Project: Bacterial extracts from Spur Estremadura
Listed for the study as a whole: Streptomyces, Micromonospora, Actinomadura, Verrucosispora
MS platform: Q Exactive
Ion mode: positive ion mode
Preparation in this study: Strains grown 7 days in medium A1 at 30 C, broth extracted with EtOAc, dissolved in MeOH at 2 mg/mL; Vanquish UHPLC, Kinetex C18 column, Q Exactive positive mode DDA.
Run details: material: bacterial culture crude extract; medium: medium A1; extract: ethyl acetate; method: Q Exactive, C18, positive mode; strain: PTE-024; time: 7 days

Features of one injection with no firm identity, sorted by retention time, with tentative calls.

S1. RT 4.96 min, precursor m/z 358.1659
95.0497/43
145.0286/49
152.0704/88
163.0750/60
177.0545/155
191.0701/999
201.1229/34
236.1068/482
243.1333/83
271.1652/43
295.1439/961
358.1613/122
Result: Ion formula probably C20H24NO5+.

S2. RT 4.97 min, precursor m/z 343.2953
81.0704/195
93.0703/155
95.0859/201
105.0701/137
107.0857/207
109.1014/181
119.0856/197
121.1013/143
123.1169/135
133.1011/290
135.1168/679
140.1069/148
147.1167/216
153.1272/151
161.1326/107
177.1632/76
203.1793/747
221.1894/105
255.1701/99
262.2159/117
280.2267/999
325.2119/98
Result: Ion formula probably C19H39N2O3+.

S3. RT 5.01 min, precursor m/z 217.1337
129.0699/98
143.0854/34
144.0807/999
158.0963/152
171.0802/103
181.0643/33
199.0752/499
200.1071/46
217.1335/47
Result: Likely C3:0 Tryptamine, CCC(=O)NCCc1c[nH]c2ccccc12 (C13H16N2O, [M+H]+). Class: Indoles and derivatives.
Structure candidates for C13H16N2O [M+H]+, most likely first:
0.78 C3:0 Tryptamine, CCC(=O)NCCc1c[nH]c2ccccc12
0.22 something else

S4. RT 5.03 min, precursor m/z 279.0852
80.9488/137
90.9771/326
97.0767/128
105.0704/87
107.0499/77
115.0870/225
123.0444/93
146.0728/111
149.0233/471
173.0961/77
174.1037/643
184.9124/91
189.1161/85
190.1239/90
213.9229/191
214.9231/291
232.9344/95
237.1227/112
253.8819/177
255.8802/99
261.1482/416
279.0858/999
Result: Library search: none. Formula: undetermined. Low-mass fragments fit 123.0444 C7H7O2+, 115.0870 C5H11N2O+, 107.0499 C7H7O+, 105.0704 C8H9+, 97.0767 C5H9N2+.

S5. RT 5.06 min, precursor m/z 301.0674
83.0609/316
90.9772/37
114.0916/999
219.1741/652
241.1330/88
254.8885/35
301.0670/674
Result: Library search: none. Formula: undetermined. Low-mass fragments fit 83.0609 C4H7N2+.

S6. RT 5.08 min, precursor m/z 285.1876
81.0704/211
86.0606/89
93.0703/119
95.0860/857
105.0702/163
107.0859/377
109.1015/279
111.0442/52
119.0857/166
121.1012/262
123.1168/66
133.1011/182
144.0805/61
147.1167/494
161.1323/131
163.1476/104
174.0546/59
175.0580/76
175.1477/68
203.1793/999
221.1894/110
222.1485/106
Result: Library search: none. Ranked ion formulas (unconfirmed): C16H29O2S+ 0.19. Low-mass fragments fit 121.1012 C9H13+, 109.1015 C8H13+, 107.0859 C8H11+, 95.0860 C7H11+, 81.0704 C6H9+.

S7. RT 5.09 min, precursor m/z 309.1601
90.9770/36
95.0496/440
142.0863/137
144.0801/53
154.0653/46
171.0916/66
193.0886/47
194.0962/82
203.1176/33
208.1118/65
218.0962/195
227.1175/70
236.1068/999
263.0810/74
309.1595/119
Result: Fragment formulas: 236.1068 C16H14NO+, 218.0962 C16H12N+, 142.0863 C7H12NO2+, 95.0496 C6H7O+. C19H21N2O2+; most likely C19H20N2O2 as [M+H]+. No structure assigned.

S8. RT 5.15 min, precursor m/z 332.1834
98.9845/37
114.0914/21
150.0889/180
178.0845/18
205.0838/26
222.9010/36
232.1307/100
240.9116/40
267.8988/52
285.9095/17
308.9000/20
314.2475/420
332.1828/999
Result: Assigned ions: 232.1307 C12H19NNaO2+, 150.0889 C7H13NNaO+. Ion formula probably C17H27NNaO4+.

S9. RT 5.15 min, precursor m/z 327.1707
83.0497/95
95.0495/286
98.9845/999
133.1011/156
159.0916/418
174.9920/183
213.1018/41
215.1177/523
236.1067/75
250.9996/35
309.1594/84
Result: Ion formula probably C19H23N2O3+. Another ion of the same compound would help confirm this.

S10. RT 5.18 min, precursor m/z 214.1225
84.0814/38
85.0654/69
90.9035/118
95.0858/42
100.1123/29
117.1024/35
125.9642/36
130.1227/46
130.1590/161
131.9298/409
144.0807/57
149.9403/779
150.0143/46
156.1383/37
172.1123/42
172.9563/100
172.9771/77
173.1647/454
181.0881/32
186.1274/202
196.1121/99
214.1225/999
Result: Ion formula C14H16NO+; adduct and structure open. A better scan would help confirm this. Some main peaks are unassigned, so the spectrum may be mixed.

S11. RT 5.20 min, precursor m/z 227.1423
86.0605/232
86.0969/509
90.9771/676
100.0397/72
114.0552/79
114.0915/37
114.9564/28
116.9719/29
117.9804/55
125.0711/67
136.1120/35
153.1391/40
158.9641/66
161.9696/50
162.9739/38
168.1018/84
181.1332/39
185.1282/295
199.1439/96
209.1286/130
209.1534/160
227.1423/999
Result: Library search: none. Formula: undetermined.

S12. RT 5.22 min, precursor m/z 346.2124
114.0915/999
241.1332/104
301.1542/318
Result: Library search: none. Ranked ion formulas (unconfirmed): C19H28N3O3+ 0.82. The first would be C19H27N3O3 as [M+H]+. Precursor loses C2H7N to 301.1542. Low-mass fragments fit 114.0915 C6H12NO+.

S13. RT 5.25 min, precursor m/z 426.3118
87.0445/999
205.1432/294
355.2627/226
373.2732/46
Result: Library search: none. Ranked ion formulas (unconfirmed): C26H40N3O2+ 0.34. Low-mass fragments fit 87.0445 C4H7O2+.

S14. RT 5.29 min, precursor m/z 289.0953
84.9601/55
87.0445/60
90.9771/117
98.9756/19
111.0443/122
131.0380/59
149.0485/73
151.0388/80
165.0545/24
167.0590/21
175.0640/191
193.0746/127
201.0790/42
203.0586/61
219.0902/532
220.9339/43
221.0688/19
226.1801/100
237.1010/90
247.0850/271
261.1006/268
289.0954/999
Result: Reads as calcium adduct ion (CaC11H21O6+).

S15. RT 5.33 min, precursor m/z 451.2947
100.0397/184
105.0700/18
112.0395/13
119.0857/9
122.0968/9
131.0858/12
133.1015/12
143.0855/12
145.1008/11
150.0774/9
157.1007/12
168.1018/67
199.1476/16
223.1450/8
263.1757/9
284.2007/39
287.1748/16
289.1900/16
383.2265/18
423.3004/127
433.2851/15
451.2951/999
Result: Ion formula probably C28H39N2O3+.

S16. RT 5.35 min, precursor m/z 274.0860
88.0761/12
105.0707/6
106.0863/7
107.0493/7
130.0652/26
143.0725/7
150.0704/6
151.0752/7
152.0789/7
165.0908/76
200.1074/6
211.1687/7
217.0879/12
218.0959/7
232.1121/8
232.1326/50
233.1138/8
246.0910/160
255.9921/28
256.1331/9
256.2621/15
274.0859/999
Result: Fragments: 246.0910 C17H12NO+, 218.0959 C16H12N+. Ion formula probably C18H12NO2+.

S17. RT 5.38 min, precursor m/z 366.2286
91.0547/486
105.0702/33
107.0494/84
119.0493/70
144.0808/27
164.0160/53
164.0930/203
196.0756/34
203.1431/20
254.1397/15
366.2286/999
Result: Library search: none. Formula: undetermined. Low-mass fragments fit 144.0808 C10H10N+, 107.0494 C7H7O+, 105.0702 C8H9+, 91.0547 C7H7+. Often a marker: 91.0547 (benzyl or tropylium); isomers are possible.

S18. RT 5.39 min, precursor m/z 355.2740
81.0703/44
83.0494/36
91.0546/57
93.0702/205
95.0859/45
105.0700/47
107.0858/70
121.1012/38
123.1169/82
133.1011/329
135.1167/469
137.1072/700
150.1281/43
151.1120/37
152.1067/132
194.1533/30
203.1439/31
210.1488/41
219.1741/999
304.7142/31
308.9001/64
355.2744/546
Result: Ion formula C23H35N2O+; adduct and structure open. A better scan would help confirm this.

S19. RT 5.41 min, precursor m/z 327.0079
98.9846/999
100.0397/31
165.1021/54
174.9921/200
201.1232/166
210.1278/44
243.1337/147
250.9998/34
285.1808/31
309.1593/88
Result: Ion formula probably C9H19Cl3O4P+. The call may need more than this one scan.

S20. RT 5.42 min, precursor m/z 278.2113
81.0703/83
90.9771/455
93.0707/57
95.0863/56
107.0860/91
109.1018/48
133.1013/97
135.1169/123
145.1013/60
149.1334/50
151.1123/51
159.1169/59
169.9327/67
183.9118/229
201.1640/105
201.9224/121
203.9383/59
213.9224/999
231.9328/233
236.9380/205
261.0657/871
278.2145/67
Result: Peaks explained: 201.1640 C15H21+, 135.1169 C10H15+, 133.1013 C10H13+, 107.0860 C8H11+. Ion formula probably C17H28NO2+. Some main peaks are unassigned, so the spectrum may be mixed.

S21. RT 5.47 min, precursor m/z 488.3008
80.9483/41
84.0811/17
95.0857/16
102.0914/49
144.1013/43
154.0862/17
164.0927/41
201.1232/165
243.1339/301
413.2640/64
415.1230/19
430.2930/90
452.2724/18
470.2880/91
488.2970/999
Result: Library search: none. Formula: undetermined. Low-mass fragments fit 95.0857 C7H11+, 84.0811 C5H10N+.

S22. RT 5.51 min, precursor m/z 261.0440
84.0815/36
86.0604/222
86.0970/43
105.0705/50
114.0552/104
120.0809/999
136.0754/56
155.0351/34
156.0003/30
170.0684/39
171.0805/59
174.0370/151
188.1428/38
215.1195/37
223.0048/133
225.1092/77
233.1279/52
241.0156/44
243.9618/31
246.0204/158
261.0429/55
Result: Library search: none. Formula: undetermined.
